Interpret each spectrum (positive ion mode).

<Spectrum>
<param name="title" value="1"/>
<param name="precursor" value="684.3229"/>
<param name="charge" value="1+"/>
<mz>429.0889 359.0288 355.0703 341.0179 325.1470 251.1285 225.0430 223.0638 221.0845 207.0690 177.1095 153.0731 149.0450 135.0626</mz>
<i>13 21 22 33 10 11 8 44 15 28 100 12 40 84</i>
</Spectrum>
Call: Likely siloxane background ion. Confidence 0.95. RT 3784 s.

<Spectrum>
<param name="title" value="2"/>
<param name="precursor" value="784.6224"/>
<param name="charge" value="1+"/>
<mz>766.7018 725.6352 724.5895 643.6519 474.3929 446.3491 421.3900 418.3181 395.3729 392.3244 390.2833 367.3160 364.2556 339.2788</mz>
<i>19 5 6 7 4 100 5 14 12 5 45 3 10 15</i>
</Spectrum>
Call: Composition C45H87NO7P+; not identified further. This scan alone may not settle the call. RT 3797 s.

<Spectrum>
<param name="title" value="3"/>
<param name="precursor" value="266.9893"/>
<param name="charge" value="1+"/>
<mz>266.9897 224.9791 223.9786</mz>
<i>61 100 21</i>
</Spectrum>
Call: Likely inorganic or metal-containing ion. Confidence 0.80. RT 3797 s.

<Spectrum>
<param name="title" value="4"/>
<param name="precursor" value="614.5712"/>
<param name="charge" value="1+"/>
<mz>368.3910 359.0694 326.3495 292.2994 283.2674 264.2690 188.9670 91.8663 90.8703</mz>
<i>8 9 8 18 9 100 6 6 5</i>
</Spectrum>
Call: Tentative composition C37H76NO5+. Confidence 0.78. RT 3802 s.
Annotated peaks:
  264.2690 C18H34N+
  292.2994 C20H38N+

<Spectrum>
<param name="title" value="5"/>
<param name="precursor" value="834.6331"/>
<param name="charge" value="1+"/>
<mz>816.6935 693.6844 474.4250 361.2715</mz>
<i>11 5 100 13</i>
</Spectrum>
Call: Composition C49H89NO7P+; not identified further. This scan alone may not settle the call. RT 3809 s.

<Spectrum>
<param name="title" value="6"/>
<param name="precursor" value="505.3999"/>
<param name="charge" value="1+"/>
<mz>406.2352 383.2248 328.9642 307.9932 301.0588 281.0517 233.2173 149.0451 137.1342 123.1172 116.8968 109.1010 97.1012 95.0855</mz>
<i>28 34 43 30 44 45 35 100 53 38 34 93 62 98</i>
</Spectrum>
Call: Tentative composition C30H53N2O4+. This scan alone may not settle the call. RT 3810 s.

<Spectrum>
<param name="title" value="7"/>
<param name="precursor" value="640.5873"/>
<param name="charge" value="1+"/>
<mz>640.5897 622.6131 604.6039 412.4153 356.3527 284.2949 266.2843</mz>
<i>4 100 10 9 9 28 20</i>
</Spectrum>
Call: Composition C39H78NO5+; not identified further. Some main peaks are unassigned, so the spectrum may be mixed. RT 3815 s.

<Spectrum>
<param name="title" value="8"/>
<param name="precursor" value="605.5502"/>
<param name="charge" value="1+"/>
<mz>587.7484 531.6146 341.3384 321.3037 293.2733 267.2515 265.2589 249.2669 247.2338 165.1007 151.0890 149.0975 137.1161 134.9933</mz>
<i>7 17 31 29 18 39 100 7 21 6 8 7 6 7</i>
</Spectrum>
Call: Tentative composition C39H73O4+. RT 3816 s.

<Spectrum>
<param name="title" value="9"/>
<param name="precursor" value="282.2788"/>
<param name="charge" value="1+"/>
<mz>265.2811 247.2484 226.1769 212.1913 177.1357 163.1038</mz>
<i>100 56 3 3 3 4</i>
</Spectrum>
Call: Tentative composition C18H36NO+. This scan alone may not settle the call. Some main peaks are unassigned, so the spectrum may be mixed. RT 3819 s.

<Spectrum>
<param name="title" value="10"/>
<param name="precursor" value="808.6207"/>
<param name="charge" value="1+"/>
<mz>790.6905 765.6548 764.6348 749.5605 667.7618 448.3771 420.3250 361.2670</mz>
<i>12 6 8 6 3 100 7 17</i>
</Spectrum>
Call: Composition C47H87NO7P+; not identified further. Class: Glycerophospholipids. This scan alone may not settle the call. Confidence 0.97. RT 3820 s.
Annotated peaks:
  448.3771 C28H50NO3+
  764.6348 C46H87NO5P+

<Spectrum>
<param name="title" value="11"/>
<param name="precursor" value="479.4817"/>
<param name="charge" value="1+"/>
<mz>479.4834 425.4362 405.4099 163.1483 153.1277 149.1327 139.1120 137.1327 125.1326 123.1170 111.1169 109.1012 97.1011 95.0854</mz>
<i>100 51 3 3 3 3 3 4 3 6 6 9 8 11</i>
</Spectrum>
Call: Tentative composition C32H63O2+. Confidence 0.58. RT 3826 s.
Annotated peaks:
  95.0854 C7H11+
  97.1011 C7H13+
  109.1012 C8H13+
  111.1169 C8H15+
  123.1170 C9H15+
  125.1326 C9H17+
  137.1327 C10H17+
  139.1120 C9H15O+
  149.1327 C11H17+
  153.1277 C10H17O+
  163.1483 C12H19+
  405.4099 C28H53O+
  425.4362 C28H57O2+
  479.4834 precursor

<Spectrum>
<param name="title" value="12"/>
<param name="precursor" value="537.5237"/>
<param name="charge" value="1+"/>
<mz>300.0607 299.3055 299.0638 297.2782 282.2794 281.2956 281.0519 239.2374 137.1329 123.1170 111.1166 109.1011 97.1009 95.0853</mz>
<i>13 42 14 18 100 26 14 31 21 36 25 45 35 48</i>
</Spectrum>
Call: Fragments with one fitting formula: 137.1329 C10H17+, 123.1170 C9H15+, 111.1166 C8H15+, 109.1011 C8H13+, 97.1009 C7H13+, 95.0853 C7H11+. RT 3832 s.

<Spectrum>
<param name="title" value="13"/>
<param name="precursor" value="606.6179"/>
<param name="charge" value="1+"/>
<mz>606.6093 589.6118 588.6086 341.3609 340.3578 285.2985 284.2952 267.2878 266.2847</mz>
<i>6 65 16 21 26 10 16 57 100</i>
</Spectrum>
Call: Ion C40H80NO2+, likely [M+H]+ of C40H79NO2; structure open. Confidence 0.89. RT 3850 s.
Annotated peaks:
  266.2847 C18H36N+
  284.2952 C18H38NO+
  340.3578 C22H46NO+
  588.6086 C40H78NO+
Ranked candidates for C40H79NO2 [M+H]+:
  N-[(E,2S,3R)-3-hydroxyoctadec-4-en-2-yl]docosanamide, CCCCCCCCCCCCCC=CC(O)C(C)NC(=O)CCCCCCCCCCCCCCCCCCCCC, p=30%
  something else, p=70%

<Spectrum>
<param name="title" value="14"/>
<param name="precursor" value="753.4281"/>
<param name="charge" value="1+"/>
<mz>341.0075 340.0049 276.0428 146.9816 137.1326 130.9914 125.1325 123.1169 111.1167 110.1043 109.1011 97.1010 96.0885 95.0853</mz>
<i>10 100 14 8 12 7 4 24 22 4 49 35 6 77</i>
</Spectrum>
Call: Fragments with one fitting formula: 137.1326 C10H17+, 123.1169 C9H15+, 111.1167 C8H15+, 109.1011 C8H13+, 97.1010 C7H13+, 95.0853 C7H11+. RT 3854 s.

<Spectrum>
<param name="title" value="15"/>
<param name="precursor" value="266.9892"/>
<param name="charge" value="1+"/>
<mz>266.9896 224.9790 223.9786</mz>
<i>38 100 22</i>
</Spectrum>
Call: Likely inorganic or metal-containing ion. Confidence 0.80. RT 3869 s.

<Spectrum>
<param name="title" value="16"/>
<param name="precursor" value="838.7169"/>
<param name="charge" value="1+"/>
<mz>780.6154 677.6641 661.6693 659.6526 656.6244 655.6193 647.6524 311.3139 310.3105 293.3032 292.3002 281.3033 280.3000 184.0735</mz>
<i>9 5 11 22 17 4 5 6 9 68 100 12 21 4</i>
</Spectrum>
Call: Tentatively the lipid HexCer 44:2;O2 (C50H95NO8, [M+H]+). Confidence 0.58. RT 3873 s.
Annotated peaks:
  280.3000 C19H38N+
  292.3002 C20H38N+
  310.3105 C20H40NO+
  656.6244 C48H80+•

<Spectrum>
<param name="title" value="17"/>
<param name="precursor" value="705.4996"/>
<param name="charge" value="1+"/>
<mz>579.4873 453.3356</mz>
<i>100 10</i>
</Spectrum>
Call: Tentative composition C42H70N2NaO3S+. Confidence 0.71. RT 3880 s.

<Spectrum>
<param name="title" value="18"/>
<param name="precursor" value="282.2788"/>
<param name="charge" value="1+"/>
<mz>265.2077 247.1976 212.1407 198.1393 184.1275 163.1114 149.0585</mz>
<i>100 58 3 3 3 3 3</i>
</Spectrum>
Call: Composition C18H36NO+; not identified further. This scan alone may not settle the call. Some main peaks are unassigned, so the spectrum may be mixed. RT 3882 s.

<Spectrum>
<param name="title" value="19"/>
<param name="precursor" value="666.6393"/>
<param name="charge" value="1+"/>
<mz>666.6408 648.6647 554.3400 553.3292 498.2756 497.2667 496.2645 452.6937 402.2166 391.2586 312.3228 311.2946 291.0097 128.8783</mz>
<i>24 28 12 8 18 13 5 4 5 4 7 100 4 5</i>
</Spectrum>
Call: Tentative composition C42H84NO4+. Confidence 0.66. RT 3892 s.
Annotated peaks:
  311.2946 C20H39O2+
  666.6408 precursor
Ranked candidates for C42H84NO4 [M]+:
  dimethylbis[2-(octadecanoyloxy)ethyl]azanium, CCCCCCCCCCCCCCCCCC(=O)OCC[N+](C)(C)CCOC(=O)CCCCCCCCCCCCCCCCC, p=36%
  something else, p=64%

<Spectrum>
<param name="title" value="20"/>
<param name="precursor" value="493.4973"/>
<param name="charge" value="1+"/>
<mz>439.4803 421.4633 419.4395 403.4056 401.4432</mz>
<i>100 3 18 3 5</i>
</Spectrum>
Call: Tentative composition C33H65O2+. This scan alone may not settle the call. Some main peaks are unassigned, so the spectrum may be mixed. RT 3895 s.

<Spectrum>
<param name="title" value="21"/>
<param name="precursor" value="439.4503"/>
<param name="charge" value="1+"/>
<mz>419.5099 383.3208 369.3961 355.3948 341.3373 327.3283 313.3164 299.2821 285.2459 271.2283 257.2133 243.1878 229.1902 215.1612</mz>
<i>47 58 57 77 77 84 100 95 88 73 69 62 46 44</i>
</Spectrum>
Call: Tentative composition C29H59O2+. This scan alone may not settle the call. Some main peaks are unassigned, so the spectrum may be mixed. RT 3896 s.

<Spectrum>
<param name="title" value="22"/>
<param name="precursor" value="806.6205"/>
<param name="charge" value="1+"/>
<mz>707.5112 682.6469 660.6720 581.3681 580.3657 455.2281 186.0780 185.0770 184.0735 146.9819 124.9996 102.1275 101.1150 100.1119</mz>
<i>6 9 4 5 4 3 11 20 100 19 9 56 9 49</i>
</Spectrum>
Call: Fragments with one fitting formula: 102.1275 C6H16N+, 100.1119 C6H14N+. RT 3898 s.

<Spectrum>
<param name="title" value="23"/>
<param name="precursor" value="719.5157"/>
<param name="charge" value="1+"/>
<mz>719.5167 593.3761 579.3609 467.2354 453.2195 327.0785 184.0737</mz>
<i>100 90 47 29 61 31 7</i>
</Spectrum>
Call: Ion C46H72O4P+, likely [M+H]+ of C46H71O4P; structure open. Confidence 0.72. RT 3905 s.
Annotated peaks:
  327.0785 C18H16O4P+
  453.2195 C27H34O4P+
  467.2354 C28H36O4P+
  579.3609 C36H52O4P+
  593.3761 C37H54O4P+
  719.5167 precursor

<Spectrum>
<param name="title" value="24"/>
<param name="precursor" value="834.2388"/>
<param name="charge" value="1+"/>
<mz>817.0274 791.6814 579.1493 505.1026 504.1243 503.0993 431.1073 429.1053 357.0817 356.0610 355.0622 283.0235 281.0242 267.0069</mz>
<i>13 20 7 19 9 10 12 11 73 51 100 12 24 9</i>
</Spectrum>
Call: Likely siloxane background ion. This scan alone may not settle the call. Confidence 0.93. RT 3911 s.

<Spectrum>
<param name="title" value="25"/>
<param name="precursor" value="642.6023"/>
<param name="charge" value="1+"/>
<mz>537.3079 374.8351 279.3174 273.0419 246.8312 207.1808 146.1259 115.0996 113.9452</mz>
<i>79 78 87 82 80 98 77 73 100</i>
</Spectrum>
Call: Tentative composition C39H80NO5+. RT 3916 s.

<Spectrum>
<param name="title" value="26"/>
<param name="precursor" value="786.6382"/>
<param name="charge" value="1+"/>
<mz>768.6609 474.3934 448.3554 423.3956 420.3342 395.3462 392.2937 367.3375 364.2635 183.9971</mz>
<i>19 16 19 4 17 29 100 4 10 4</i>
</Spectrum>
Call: Tentative composition C45H89NO7P+. This scan alone may not settle the call. Confidence 0.79. RT 3919 s.
Annotated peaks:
  364.2635 C25H34NO+
  448.3554 C24H51NO4P+

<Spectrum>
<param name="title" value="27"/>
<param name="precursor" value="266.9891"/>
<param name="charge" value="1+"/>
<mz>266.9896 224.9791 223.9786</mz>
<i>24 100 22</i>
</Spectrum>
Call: Likely inorganic or metal-containing ion. Confidence 0.80. RT 3934 s.

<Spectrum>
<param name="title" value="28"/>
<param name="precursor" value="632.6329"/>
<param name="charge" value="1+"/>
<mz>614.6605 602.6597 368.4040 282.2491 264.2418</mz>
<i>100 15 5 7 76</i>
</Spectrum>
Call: Composition C42H82NO2+; not identified further. This scan alone may not settle the call. Some main peaks are unassigned, so the spectrum may be mixed. RT 3939 s.

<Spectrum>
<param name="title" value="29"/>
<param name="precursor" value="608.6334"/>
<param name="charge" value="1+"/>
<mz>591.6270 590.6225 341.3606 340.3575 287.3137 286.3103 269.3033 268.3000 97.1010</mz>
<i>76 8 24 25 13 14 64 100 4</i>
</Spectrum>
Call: Ion C40H82NO2+, likely [M+H]+ of C40H81NO2; structure open. RT 3944 s.

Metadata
Organism or sample type: Homo sapiens
Mass spectrometer: LTQ Orbitrap Velos
Preparation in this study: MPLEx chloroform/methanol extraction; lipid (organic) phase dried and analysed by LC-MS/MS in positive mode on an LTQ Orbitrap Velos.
Time: 12 hours
Material: Calu-3 2B4 cells
Treatment: icMERS-CoV infection
Method: lipidomics, positive mode
Title: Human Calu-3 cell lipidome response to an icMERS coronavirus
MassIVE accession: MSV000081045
